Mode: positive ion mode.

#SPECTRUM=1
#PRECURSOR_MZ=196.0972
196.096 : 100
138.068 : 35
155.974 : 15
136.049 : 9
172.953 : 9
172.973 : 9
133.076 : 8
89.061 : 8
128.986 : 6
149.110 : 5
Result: Ion formula probably C10H14NO3+. Eluted at 2.4 min.

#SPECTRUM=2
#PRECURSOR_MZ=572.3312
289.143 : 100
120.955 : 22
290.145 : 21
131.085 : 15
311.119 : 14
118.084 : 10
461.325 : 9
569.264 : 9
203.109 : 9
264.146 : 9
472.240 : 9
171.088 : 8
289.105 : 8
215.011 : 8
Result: By mass alone: 131.085 C10H11+. Eluted at 4.9 min.

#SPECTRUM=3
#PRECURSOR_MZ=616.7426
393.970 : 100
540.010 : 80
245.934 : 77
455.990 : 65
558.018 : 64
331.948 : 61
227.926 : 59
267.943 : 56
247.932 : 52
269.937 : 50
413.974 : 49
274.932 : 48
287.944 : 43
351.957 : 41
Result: Reads as inorganic or metal-containing ion. Estimated probability 0.80. Eluted at 2.1 min.

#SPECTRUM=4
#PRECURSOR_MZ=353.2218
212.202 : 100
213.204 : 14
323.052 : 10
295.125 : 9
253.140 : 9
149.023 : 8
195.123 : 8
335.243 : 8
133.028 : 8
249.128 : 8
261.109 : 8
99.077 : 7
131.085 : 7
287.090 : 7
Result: Precursor loses C2H8NO4P to 212.202. By mass alone: 131.085 C10H11+. Eluted at 4.1 min.

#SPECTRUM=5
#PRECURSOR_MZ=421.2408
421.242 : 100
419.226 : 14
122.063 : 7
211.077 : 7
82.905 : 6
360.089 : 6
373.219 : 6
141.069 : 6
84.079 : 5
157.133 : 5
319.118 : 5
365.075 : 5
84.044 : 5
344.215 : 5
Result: By mass alone: 141.069 C11H9+, 84.044 C4H6NO+. Possible markers: 84.044 (glutamate or glutamine fragment). Eluted at 2.9 min.

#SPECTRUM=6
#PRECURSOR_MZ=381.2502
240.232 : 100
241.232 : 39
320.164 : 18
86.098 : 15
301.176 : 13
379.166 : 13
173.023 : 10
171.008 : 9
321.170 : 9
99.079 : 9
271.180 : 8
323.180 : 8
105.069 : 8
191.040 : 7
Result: Precursor loses C2H8NO4P to 240.232. By mass alone: 105.069 C8H9+. Eluted at 4.7 min.

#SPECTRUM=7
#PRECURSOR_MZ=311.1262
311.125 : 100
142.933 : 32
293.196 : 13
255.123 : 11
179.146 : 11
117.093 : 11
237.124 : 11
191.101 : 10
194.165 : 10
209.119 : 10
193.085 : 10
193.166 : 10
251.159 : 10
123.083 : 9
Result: No confident match or formula. Eluted at 4.9 min.

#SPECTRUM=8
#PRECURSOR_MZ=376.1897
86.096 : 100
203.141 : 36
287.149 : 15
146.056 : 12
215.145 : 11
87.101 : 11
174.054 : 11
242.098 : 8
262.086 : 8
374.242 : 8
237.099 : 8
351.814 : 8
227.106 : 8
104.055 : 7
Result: By mass alone: 86.096 C5H12N+. Possible markers: 86.096 (leucine or isoleucine immonium). Eluted at 2.9 min.

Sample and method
Organism or sample type: Homo sapiens
Acquired on: maXis impact HD
Study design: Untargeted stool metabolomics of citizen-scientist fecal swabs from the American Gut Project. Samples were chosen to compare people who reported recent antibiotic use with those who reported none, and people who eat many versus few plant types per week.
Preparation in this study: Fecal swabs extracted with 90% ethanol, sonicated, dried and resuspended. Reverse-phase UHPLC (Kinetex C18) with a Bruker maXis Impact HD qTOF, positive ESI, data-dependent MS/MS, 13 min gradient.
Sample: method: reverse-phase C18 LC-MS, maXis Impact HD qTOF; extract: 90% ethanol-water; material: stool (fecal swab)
Title: American Gut Phase 1 - Metabolomics
